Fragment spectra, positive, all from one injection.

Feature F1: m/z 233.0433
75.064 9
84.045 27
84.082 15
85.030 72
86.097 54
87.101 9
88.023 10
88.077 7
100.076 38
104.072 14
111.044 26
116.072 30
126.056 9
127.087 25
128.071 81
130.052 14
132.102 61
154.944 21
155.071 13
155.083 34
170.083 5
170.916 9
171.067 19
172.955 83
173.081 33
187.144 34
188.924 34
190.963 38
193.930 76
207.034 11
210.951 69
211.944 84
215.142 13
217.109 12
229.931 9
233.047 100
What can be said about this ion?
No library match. No formula scored well. Low-mass fragments fit 128.071 C6H10NO2+, 111.044 C6H7O2+, 100.076 C5H10NO+, 84.045 C4H6NO+. Often a marker: 84.045 (glutamate or glutamine fragment); isomers are possible. Eluted at 0.7 min.

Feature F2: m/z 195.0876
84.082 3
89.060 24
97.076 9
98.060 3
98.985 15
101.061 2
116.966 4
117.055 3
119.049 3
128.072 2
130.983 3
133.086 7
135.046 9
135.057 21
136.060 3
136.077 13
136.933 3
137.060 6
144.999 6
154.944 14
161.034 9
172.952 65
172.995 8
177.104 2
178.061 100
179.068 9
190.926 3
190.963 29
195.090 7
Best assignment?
The ion is C8H11N4O2+. Eluted at 0.7 min.

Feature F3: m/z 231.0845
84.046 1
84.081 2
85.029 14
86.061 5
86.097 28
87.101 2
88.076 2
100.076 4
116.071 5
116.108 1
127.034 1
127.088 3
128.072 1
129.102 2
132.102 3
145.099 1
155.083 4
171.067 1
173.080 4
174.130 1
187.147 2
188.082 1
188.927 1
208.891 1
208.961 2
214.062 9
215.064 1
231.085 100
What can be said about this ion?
Tentative composition C9H12N4NaO2+. This scan alone may not settle the call. Eluted at 0.7 min.

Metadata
Organism or sample type: Homo sapiens
Instrument: Q Exactive
Study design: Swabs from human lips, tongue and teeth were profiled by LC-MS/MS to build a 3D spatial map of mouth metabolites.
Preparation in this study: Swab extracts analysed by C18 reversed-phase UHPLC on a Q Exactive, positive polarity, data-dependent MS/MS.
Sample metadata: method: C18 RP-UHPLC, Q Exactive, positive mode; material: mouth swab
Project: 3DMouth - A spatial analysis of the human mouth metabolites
